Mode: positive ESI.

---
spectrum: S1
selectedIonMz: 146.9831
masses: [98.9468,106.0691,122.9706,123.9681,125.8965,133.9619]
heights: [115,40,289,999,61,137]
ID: Reads as inorganic or metal-containing ion. Estimated probability 0.80. RT 3.9 min.

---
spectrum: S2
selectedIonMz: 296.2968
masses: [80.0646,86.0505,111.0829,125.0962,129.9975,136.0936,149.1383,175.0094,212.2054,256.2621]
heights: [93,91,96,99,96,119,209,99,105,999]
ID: Candidate ion formulas, none certain: C19H38NO+ 0.23. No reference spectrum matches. RT 4.0 min.

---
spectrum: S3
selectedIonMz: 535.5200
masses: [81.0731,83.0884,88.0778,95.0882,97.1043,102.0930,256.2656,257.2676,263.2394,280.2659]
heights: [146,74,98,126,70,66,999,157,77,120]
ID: Candidate ion formulas, none certain: C34H67N2O2+ 0.25. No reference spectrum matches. RT 3.6 min.

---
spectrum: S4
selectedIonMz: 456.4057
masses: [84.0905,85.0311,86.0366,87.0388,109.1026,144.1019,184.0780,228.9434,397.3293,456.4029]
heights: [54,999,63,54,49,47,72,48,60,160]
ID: Ion formula C27H54NO4+; adduct and structure open. Much of the strong signal is not assigned to this ion. RT 3.4 min.

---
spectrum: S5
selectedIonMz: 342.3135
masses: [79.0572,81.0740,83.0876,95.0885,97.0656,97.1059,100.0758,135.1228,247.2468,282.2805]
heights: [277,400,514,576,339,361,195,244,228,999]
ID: Formula: undetermined. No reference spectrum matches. RT 3.7 min.

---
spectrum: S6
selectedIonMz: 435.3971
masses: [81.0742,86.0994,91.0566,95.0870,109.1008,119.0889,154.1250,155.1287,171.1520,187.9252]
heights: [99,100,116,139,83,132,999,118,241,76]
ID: Best ion formula, uncertain: C27H51N2O2+. A better scan would help confirm this. Much of the strong signal is not assigned to this ion. RT 3.9 min.

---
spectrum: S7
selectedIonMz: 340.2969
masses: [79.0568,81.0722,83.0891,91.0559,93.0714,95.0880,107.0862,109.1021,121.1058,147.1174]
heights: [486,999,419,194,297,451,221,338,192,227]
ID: By mass alone: 147.1174 C11H15+, 109.1021 C8H13+, 107.0862 C8H11+, 93.0714 C7H9+. Formula: undetermined. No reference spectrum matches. RT 3.5 min.

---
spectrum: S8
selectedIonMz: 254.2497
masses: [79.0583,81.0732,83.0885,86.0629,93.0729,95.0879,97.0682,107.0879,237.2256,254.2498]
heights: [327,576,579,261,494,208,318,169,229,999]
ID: Ion formula C16H32NO+; adduct and structure open. Much of the strong signal is not assigned to this ion. RT 3.4 min.

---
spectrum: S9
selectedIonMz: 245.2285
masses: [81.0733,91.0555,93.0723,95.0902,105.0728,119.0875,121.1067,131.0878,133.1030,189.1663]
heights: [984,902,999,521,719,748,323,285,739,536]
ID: Losses from the precursor: C4H8 to 189.1663. By mass alone: 91.0555 C7H7+. Commonly read as 91.0555 (benzyl or tropylium), though other structures fit. Formula: undetermined. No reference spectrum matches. RT 3.5 min.

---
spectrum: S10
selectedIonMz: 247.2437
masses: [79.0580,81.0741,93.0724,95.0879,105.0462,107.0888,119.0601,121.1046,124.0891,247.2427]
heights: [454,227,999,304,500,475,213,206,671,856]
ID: Best ion formula, uncertain: C18H31+. This ion alone may not settle the call. Much of the strong signal is not assigned to this ion. RT 3.7 min.

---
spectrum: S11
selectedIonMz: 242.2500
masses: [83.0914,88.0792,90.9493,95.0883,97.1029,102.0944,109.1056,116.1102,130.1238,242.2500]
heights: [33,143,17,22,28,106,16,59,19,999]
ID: By mass alone: 130.1238 C7H16NO+. Formula: undetermined. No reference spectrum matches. RT 3.4 min.

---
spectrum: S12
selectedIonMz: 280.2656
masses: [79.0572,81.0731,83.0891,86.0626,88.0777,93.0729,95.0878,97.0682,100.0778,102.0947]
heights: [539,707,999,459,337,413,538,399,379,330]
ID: Formula: undetermined. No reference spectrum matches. RT 4.1 min.

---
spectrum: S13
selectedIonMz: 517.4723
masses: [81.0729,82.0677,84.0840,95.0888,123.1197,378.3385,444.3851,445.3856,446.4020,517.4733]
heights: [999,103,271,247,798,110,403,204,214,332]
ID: Best ion formula, uncertain: C33H61N2O2+. Much of the strong signal is not assigned to this ion. RT 4.0 min.

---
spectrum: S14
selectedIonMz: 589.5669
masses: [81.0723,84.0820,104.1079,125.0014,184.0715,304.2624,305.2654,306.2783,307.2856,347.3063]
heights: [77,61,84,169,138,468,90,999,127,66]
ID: By mass alone: 104.1079 C5H14NO+, 84.0820 C5H10N+. Candidate ion formulas, none certain: C38H73N2O2+ 0.31. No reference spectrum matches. RT 4.1 min.

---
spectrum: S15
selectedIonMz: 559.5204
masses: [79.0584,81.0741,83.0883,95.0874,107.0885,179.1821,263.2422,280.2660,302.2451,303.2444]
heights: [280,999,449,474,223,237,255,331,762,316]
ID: Best ion formula, uncertain: C36H67N2O2+. Much of the strong signal is not assigned to this ion. RT 3.6 min.

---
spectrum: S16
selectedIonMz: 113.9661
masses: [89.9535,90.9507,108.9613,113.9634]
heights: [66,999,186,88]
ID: Reads as inorganic or metal-containing ion. Estimated probability 0.80. RT 4.1 min.

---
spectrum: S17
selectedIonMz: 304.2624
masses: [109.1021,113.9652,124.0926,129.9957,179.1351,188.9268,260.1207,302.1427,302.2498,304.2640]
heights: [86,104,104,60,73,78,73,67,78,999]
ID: Best ion formula, uncertain: C18H35NNaO+. This ion alone may not settle the call. RT 3.7 min.

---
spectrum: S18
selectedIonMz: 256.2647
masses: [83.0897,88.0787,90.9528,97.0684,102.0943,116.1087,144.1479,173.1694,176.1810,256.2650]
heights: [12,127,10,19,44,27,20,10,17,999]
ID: Ion formula C16H34NO+; adduct and structure open. RT 3.5 min.

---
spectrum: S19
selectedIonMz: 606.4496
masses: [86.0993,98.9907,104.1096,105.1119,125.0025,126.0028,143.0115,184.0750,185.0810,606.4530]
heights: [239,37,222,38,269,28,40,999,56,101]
ann: [null,null,null,null,null,null,"C2H8O5P+",null,null,"precursor"]
ID: Likely the lipid LPC 24:1 (C32H64NO7P, [M+H]+). Estimated probability 0.73. RT 4.0 min.

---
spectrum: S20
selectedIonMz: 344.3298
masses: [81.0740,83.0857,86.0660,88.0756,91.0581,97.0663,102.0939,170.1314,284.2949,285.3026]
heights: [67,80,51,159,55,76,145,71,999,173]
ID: By mass alone: 88.0756 C4H10NO+, 83.0857 C6H11+. Formula: undetermined. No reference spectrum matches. RT 4.1 min.

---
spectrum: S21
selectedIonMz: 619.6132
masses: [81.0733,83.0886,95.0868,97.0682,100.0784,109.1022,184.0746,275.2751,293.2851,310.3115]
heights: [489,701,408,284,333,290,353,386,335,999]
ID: The ion at 310.3115 would be the monomer if this is a proton-bound dimer. By mass alone: 109.1022 C8H13+, 95.0868 C7H11+. Formula: undetermined. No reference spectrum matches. RT 4.2 min.

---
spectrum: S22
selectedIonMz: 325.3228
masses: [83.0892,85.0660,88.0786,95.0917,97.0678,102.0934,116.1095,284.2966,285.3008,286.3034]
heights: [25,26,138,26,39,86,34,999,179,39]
ann: [null,null,null,null,null,null,null,"C18H38NO+ loss of C2H3N",null,null]
ID: Best ion formula, uncertain: C20H41N2O+. The call may need more than this one scan. Estimated probability 0.57. RT 4.1 min.

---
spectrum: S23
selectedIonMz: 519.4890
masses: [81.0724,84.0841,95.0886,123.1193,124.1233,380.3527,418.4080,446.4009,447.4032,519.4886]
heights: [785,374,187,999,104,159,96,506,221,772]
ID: Best ion formula, uncertain: C33H63N2O2+. Much of the strong signal is not assigned to this ion. RT 4.1 min.

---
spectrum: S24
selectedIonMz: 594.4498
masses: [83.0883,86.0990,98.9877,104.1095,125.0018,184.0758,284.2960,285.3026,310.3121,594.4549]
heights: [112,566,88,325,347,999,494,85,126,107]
ann: [null,null,null,null,null,"C12H10NO+","C18H38NO+",null,"C20H40NO+","precursor"]
ID: Likely the lipid LPC 23:0 or its isomer PC O-23:0 (C31H64NO7P, [M+H]+). Estimated probability 0.78. RT 4.2 min.

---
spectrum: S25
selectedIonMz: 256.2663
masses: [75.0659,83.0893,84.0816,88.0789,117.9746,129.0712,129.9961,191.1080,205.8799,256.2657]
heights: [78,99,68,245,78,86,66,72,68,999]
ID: By mass alone: 84.0816 C5H10N+. Commonly read as 84.0816 (lysine or pipecolate immonium), though other structures fit. Formula: undetermined. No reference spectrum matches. RT 4.2 min.

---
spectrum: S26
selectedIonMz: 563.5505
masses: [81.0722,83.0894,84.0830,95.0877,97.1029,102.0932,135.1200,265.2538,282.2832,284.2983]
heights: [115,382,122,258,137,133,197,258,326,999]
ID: Best ion formula, uncertain: C36H71N2O2+. This ion alone may not settle the call. Much of the strong signal is not assigned to this ion. RT 4.2 min.

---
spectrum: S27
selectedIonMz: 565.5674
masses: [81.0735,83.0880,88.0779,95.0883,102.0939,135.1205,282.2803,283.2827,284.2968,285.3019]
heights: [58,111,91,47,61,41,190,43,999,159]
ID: Candidate ion formulas, none certain: C36H73N2O2+ 0.40. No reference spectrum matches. RT 4.1 min.

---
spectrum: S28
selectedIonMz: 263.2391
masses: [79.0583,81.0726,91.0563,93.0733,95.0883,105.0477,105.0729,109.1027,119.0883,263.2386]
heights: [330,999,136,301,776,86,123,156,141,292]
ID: Ion formula C18H31O+; adduct and structure open. A better scan would help confirm this. Much of the strong signal is not assigned to this ion. RT 3.5 min.

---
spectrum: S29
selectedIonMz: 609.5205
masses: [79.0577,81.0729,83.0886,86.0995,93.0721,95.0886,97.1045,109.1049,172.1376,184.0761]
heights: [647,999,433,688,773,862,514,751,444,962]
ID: Formula: undetermined. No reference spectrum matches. RT 3.5 min.

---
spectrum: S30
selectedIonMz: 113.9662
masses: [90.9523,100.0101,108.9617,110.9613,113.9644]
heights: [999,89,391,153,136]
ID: Reads as iron adduct ion (FeC2H4NO+). Estimated probability 0.96. RT 3.4 min.

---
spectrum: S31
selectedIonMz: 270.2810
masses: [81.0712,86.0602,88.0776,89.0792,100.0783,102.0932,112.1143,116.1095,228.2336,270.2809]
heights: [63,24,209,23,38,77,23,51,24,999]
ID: Losses from the precursor: C3H6 to 228.2336. By mass alone: 86.0602 C4H8NO+. Formula: undetermined. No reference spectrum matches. RT 3.8 min.

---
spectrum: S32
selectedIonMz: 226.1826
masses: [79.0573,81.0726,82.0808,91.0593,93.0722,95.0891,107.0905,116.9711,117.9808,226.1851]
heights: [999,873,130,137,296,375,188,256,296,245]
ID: Formula: undetermined. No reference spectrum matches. RT 4.0 min.

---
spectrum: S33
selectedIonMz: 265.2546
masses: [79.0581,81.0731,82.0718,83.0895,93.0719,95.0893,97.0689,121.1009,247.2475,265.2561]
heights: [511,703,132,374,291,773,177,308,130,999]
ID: Formula: undetermined. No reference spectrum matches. RT 3.8 min.

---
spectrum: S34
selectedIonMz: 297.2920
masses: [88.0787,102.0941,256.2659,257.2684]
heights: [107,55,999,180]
ann: [null,null,"C16H34NO+ loss of C2H3N",null]
ID: Best ion formula, uncertain: C18H37N2O+. Estimated probability 0.86. RT 3.6 min.

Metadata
Acquired on: maXis
Run details: run type: pooled QC
Title: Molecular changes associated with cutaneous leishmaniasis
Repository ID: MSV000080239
